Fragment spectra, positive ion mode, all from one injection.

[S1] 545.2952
70.066 (55, C4H8N+), 72.081 (16, C4H10N+), 84.045 (12, C4H6NO+), 84.081 (11, C5H10N+), 86.097 (100, C5H12N+), 102.055 (14, C4H8NO2+), 120.952 (9), 125.835 (8), 129.102 (13, C6H13N2O+), 143.082 (13, C6H11N2O2+), 185.129 (10, C9H17N2O2+), 201.087 (33, C8H13N2O4+), 239.276 (9), 296.161 (10, C14H22N3O4+)
Annotation: Ion formula probably C23H41N6O9+. This scan alone may not settle the call. Elutes at 1.9 min.

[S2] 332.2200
70.065 (35, C4H8N+), 72.081 (26, C4H10N+), 74.060 (12, C3H8NO+), 84.045 (15, C4H6NO+), 84.081 (18, C5H10N+), 86.097 (40, C5H12N+), 101.071 (18, C4H9N2O+), 110.072 (11, C5H8N3+), 120.081 (17, C8H10N+), 128.107 (9, C7H14NO+), 129.102 (27, C6H13N2O+), 173.129 (100, C8H17N2O2+), 187.145 (10, C9H19N2O2+), 201.124 (23, C9H17N2O3+)
Annotation: Likely formula C15H29N3O5 ([M+H]+, ion C15H30N3O5+). Elutes at 2.0 min.
Chance of each structure for C15H29N3O5 [M+H]+: Thr-Val-Ile, CCC(C)C(NC(=O)C(NC(=O)C(N)C(C)O)C(C)C)C(=O)O 0.30; Thr-Val-Leu, CC(C)CC(NC(=O)C(NC(=O)C(N)C(C)O)C(C)C)C(=O)O 0.11; not listed 0.59

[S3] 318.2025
60.045 (7, C2H6NO+), 70.066 (15, C4H8N+), 72.081 (21, C4H10N+), 84.045 (5, C4H6NO+), 84.081 (12, C5H10N+), 86.097 (20, C5H12N+), 87.055 (9, C3H7N2O+), 102.092 (5, C5H12NO+), 114.091 (9, C6H12NO+), 120.081 (5, C8H10N+), 129.102 (10, C6H13N2O+), 159.113 (100, C7H15N2O2+), 173.128 (5, C8H17N2O2+), 187.108 (18, C8H15N2O3+)
Annotation: [M+H]+ of C14H27N3O5; a weak lead is Ser-Val-Leu, CC(C)CC(NC(=O)C(NC(=O)C(N)CO)C(C)C)C(=O)O or something close to it. Likely class: Carboxylic acids and derivatives. Elutes at 2.0 min.
Chance of each structure for C14H27N3O5 [M+H]+: Ser-Val-Ile, CCC(C)C(NC(=O)C(NC(=O)C(N)CO)C(C)C)C(=O)O 0.20; Ser-Val-Leu, CC(C)CC(NC(=O)C(NC(=O)C(N)CO)C(C)C)C(=O)O 0.15; Ser-Leu-Val, CC(C)CC(NC(=O)C(N)CO)C(=O)NC(C(=O)O)C(C)C 0.07; not listed 0.58

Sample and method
Organism or sample type: Mus musculus
Acquired on: Q Exactive
Preparation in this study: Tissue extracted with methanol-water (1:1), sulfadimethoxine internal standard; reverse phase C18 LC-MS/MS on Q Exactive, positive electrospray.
Sample metadata: method: reverse phase C18, positive ESI, Q Exactive; extract: methanol-water (1:1); material: stomach
Study: ABX 3D Mouse Plates 1-16
